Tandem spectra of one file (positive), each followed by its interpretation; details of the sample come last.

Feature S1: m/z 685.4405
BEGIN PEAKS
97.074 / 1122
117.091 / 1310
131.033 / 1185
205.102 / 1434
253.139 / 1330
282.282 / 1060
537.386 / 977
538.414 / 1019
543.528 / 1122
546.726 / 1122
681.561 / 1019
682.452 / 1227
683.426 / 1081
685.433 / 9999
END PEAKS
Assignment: Best ion formula, uncertain: C42H63NaO4P+. This ion alone may not settle the call. Retention time: 767 s.

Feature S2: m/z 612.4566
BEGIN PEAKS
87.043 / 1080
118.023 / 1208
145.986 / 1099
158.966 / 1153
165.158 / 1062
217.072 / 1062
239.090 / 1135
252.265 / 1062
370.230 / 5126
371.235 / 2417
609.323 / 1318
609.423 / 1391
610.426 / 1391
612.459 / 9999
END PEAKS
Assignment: Fragments with one fitting formula: 87.043 C4H7O2+. Retention time: 730 s.

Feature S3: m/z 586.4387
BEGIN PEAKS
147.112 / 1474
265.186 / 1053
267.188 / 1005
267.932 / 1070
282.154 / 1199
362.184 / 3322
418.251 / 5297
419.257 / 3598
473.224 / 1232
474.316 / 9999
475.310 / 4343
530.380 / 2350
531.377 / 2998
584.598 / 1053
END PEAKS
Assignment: Best ion formula, uncertain: C38H56N3O2+. This scan alone may not settle the call. Some main peaks are unassigned, so the spectrum may be mixed. Retention time: 702 s.

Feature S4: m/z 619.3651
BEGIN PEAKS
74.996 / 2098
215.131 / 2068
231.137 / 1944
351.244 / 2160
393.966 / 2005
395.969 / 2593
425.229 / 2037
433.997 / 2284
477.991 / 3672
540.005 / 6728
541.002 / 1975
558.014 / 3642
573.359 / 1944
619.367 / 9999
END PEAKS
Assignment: Losses from the precursor: CH2O2 to 573.359. Retention time: 709 s.

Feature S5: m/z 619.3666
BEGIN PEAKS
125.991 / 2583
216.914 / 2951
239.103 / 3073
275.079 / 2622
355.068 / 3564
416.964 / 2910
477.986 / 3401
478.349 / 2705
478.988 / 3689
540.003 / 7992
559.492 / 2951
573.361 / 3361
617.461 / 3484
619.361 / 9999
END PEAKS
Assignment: Losses from the precursor: CH2O2 to 573.361, C2H8NO4P to 478.349. Retention time: 748 s.

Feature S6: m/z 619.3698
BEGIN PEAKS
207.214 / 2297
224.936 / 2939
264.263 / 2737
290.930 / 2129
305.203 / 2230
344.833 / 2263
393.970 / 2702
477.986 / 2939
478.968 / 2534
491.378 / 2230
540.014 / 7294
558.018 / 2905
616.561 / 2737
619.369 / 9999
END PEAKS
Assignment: No annotation. Retention time: 784 s.

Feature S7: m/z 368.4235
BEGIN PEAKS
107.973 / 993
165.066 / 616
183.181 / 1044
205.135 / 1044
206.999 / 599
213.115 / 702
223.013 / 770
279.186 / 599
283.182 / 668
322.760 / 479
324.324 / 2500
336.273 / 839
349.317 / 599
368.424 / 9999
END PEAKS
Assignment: Best ion formula, uncertain: C25H54N+. This scan alone may not settle the call. Retention time: 785 s.

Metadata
Organism listed for the study: Homo sapiens
Instrument: maXis
Preparation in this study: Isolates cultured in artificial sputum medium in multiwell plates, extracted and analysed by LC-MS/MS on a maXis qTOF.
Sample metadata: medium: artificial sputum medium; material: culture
Data set: CF Strains ASM Media
Repository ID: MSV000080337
